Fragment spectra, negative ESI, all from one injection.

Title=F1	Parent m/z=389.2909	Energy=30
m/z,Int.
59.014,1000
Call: Best ion formula, uncertain: C21H41O6-. Estimated probability 0.72. The spectrum may be mixed. Retention 1291 s.
Fragment ions: m/z 59.014 C2H3O2-

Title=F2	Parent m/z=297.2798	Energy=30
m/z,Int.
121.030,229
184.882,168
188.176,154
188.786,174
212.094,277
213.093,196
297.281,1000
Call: Best ion formula, uncertain: C19H37O2-. The spectrum may be mixed. Retention 1292 s.

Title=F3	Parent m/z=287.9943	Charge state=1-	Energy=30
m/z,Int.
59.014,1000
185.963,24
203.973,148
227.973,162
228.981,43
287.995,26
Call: Precursor loses C2H4O2 to 227.973. Formula candidates: C8H8N3O5P2- 0.68. The first would be C8H9N3O5P2 as [M-H]-. Assuming C8H8N3O5P2-: peaks explained: 227.973 C6H4N3O3P2-, 203.973 C4H4N3O3P2-, 59.014 C2H3O2-. Retention 1292 s.

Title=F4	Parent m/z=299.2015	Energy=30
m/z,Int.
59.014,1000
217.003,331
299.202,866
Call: Best ion formula, uncertain: C20H27O2-. Estimated probability 0.68. The spectrum may be mixed. Retention 1291 s.
Fragment ions: m/z 59.014 C2H3O2-; m/z 299.202 C20H27O2- (precursor)
Structure candidates for C20H28O2 [M-H]-, most likely first: 13% dehydroabietic acid, CC(C)c1ccc2c(c1)CCC1C(C)(C(=O)O)CCCC21C; 4% CC1=CC23CCC4C5(C)CCCC4(COC5=O)C2CCC1C3; 83% other

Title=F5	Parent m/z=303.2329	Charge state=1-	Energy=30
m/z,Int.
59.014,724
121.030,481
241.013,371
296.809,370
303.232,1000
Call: Best ion formula, uncertain: C20H31O2-. Estimated probability 0.82. The spectrum may be mixed. Retention 1293 s.
Fragment ions: m/z 59.014 C2H3O2-; m/z 121.030 C7H5O2-; m/z 303.232 C20H31O2- (precursor)

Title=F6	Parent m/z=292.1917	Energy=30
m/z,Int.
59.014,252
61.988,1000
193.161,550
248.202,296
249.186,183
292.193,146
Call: Composition C17H26NO3-; not identified further. This scan alone may not settle the call. Estimated probability 0.94. The spectrum may be mixed. Retention 1293 s.
Fragment ions: m/z 59.014 C2H3O2-; m/z 193.161 C13H21O- (loss of C4H5NO2); m/z 248.202 C16H26NO- (loss of CO2); m/z 249.186 C16H25O2- (loss of HNCO); m/z 292.193 C17H26NO3- (precursor)

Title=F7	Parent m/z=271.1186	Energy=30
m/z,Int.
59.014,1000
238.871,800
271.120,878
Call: Best ion formula, uncertain: C13H19O6-. This scan alone may not settle the call. Estimated probability 0.80. The spectrum may be mixed. Retention 1292 s.
Fragment ions: m/z 59.014 C2H3O2-; m/z 271.120 C13H19O6- (precursor)
Structure candidates for C13H20O6 [M-H]-, most likely first: 9% Cylindrolactone A, CC1CCC(=O)CC(CC(O)C(=O)O)CCC(=O)O1; 4% Asperitaconic acid B, C=C(C(=O)O)C(CCCCCCOC(C)=O)C(=O)O; 3% CC(=O)OC1CC(C)(C)C2(O)C(=O)C(O)OC2(C)C1; 84% other

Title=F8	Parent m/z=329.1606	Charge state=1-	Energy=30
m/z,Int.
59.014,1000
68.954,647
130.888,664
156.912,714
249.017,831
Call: Best ion formula, uncertain: C16H25O7-. This scan alone may not settle the call. Some main peaks are unassigned, so the spectrum may be mixed. The spectrum may be mixed. Retention 1292 s.

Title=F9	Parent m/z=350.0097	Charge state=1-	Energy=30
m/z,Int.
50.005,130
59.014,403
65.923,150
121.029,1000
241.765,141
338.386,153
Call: Formula candidates: C16H7F3NO3S- 0.19. Retention 1294 s.

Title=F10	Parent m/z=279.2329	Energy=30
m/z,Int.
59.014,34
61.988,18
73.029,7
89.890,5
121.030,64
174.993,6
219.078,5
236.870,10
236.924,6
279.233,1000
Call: Composition C18H31O2-; not identified further. Retention 1291 s.

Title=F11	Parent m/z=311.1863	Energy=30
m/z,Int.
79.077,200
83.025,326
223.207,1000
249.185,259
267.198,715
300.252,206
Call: Composition C17H27O5-; not identified further. This scan alone may not settle the call. The spectrum may be mixed. Retention 1291 s.

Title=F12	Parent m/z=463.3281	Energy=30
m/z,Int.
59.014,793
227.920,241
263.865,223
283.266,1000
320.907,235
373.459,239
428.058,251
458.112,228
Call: Best ion formula, uncertain: C24H47O8-. This scan alone may not settle the call. Retention 1290 s.

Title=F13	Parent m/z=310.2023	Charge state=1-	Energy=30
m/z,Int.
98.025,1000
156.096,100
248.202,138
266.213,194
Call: Best ion formula, uncertain: C17H28NO4-. Estimated probability 0.72. Retention 1291 s.
Fragment ions: m/z 98.025 C4H4NO2-; m/z 248.202 C16H26NO- (loss of CH2O3); m/z 266.213 C16H28NO2- (loss of CO2)

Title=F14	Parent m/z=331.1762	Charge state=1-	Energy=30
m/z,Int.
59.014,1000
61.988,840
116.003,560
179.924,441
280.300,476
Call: Best ion formula, uncertain: C16H27O7-. This scan alone may not settle the call. Some main peaks are unassigned, so the spectrum may be mixed. The spectrum may be mixed. Retention 1292 s.

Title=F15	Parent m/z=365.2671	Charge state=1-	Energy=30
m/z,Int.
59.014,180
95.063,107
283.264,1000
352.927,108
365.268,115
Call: Likely formula C19H38O2 ([M-H+HCOONa]-, ion C20H38NaO4-). This ion alone may not settle the call. Estimated probability 0.72. Retention 1294 s.
Fragment ions: m/z 59.014 C2H3O2-; m/z 283.264 C18H35O2- (loss of C2H3NaO2); m/z 365.268 C20H38NaO4- (precursor)

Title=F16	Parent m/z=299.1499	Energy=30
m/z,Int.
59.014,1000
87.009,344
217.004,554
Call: Best ion formula, uncertain: C15H23O6-. This scan alone may not settle the call. Estimated probability 0.71. The spectrum may be mixed. Retention 1292 s.
Fragment ions: m/z 59.014 C2H3O2-; m/z 87.009 C3H3O3-

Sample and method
Organism: Caenorhabditis elegans
MS platform: Thermo Orbitrap ID-X Tribrid
Run details: genotype: osm-8(dr170) mutant; medium: NGM plates with OP50, 51 mM NaCl; material: whole worms (day 1 adults); time: day 1 adult; method: negative mode lipidomics, C18; chromatography: Reversed phase; Thermo Accucore Vanquish C18+ UHPLC (100 x 2.1mm, 1.5um)
Study: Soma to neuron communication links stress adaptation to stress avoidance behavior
